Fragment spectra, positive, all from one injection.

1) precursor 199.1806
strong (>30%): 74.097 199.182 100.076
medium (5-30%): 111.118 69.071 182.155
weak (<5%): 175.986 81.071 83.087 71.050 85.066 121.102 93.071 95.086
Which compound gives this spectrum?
Fragments with one fitting formula: 111.118 C8H15+, 100.076 C5H10NO+. Observed at 1.4 min.

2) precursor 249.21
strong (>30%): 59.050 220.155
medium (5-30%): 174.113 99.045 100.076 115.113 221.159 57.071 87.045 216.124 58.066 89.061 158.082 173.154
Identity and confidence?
Unassigned. Observed at 1.4 min.

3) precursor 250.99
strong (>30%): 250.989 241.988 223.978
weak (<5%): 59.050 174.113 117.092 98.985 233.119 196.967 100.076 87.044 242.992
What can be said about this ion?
Likely inorganic or metal-containing ion. (p = 0.80). Observed at 1.4 min.

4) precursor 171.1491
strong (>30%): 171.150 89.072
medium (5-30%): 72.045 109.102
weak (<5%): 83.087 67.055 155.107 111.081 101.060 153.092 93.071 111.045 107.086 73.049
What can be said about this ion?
Fragments with one fitting formula: 109.102 C8H13+, 89.072 C3H9N2O+. Observed at 1.5 min.

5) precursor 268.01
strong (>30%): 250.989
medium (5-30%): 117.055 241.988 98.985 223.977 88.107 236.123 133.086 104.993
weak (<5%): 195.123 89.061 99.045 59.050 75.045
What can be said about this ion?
Likely inorganic or metal-containing ion. (p = 0.80). Observed at 1.5 min.

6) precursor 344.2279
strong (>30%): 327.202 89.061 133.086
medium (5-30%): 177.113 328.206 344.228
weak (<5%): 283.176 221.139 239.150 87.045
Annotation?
Fragments with one fitting formula: 133.086 C6H13O3+, 89.061 C4H9O2+. Possible markers: 133.086 (polyethylene glycol unit), 89.061 (polyethylene glycol unit). Observed at 1.5 min.

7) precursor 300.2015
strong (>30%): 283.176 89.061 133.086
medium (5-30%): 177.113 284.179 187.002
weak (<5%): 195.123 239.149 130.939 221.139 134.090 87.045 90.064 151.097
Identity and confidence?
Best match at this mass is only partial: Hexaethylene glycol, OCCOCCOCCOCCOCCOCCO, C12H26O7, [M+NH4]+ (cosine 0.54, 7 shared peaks). Fragments with one fitting formula: 89.061 C4H9O2+. Possible markers: 89.061 (polyethylene glycol unit). Observed at 1.5 min.

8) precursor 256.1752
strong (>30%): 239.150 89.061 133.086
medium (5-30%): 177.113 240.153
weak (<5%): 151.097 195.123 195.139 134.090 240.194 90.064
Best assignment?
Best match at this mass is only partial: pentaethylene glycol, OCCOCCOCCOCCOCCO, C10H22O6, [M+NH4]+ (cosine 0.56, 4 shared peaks). Observed at 1.5 min.

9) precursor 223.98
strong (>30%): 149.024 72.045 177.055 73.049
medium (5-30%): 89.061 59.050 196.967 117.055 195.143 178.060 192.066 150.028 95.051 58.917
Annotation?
Unassigned. Observed at 1.6 min.

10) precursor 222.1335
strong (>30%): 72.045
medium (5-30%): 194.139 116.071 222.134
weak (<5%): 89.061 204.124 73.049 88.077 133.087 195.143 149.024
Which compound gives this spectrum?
Fragments with one fitting formula: 116.071 C5H10NO2+. Observed at 1.6 min.

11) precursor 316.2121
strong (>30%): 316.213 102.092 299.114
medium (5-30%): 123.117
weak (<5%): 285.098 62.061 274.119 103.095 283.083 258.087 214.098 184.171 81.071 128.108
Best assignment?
Fragments with one fitting formula: 123.117 C9H15+, 102.092 C5H12NO+. Observed at 1.8 min.

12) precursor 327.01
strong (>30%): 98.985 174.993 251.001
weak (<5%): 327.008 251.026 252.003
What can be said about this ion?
Unknown. Observed at 1.8 min.

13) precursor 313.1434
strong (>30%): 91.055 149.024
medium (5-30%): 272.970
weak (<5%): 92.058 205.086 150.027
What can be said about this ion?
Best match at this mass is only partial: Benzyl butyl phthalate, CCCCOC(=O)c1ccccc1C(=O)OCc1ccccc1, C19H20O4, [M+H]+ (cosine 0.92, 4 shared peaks). Fragments with one fitting formula: 91.055 C7H7+. Possible markers: 91.055 (benzyl or tropylium). Observed at 1.9 min.

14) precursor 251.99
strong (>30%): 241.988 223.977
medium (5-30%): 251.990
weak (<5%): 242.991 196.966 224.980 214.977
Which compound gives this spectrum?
Likely inorganic or metal-containing ion. (p = 0.80). Observed at 1.9 min.

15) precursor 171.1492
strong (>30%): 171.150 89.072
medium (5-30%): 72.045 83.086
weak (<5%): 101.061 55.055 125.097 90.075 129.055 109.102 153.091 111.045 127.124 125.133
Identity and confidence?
Fragments with one fitting formula: 89.072 C3H9N2O+, 83.086 C6H11+. Observed at 2.0 min.

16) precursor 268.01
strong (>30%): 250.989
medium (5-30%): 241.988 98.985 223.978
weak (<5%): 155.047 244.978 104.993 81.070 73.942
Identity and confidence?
Likely inorganic or metal-containing ion. (p = 0.80). Observed at 2.0 min.

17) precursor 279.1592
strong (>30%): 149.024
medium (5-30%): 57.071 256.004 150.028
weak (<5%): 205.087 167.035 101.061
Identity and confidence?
Unassigned. Observed at 2.1 min.

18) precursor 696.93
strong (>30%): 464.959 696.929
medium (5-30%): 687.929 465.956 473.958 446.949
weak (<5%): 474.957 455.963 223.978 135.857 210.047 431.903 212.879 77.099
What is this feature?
Likely inorganic or metal-containing ion. (p = 0.80). Observed at 2.1 min.

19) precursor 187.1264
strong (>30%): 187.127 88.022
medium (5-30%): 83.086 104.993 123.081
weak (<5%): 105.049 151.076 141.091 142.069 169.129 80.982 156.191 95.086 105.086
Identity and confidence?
Fragments with one fitting formula: 83.086 C6H11+. Observed at 2.1 min.

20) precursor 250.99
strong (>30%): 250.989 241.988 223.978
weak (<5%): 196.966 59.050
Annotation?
Likely inorganic or metal-containing ion. (p = 0.80). Observed at 2.1 min.

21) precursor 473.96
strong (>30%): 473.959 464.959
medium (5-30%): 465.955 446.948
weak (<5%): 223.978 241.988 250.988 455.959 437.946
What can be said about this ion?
Likely inorganic or metal-containing ion. (p = 0.80). Observed at 2.2 min.

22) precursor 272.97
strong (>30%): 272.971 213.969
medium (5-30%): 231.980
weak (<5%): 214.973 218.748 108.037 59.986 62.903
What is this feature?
Likely inorganic or metal-containing ion. (p = 0.65). Observed at 2.2 min.

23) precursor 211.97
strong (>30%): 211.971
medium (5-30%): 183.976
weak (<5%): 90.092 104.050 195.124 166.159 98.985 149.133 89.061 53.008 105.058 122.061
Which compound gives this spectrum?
Unassigned. Observed at 2.2 min.

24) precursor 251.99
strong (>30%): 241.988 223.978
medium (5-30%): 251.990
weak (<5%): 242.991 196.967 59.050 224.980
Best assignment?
Likely inorganic or metal-containing ion. (p = 0.80). Observed at 2.2 min.

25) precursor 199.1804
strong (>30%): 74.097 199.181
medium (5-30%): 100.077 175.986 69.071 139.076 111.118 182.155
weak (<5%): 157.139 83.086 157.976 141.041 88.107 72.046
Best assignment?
Fragments with one fitting formula: 111.118 C8H15+, 100.077 C5H10NO+. Observed at 2.3 min.

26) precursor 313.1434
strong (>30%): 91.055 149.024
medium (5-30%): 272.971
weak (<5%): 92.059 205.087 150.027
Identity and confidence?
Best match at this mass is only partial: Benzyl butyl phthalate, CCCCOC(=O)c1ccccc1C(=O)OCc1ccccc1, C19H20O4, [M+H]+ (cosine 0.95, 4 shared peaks). Fragments with one fitting formula: 91.055 C7H7+. Possible markers: 91.055 (benzyl or tropylium). Observed at 2.3 min.

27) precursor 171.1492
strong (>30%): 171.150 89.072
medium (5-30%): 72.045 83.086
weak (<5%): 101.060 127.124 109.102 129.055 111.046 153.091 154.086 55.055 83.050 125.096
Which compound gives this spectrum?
Fragments with one fitting formula: 89.072 C3H9N2O+, 83.086 C6H11+. Observed at 2.4 min.

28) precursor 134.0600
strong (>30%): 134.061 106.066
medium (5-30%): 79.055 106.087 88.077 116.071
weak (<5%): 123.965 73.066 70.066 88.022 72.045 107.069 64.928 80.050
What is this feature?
Fragments with one fitting formula: 106.066 C7H8N+, 79.055 C6H7+. Observed at 2.4 min.

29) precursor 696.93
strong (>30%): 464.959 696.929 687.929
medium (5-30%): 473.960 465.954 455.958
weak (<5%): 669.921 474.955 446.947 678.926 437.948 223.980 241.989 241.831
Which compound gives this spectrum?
Likely inorganic or metal-containing ion. (p = 0.80). Observed at 2.4 min.

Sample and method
Instrument: Q Exactive
Preparation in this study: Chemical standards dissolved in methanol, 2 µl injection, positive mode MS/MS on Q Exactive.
Sample metadata: run type: standard; extract: methanol; method: positive mode MS/MS, Q Exactive, 2 µl injection; material: chemical standards of root exudate compounds
Study: Library of exudate compounds
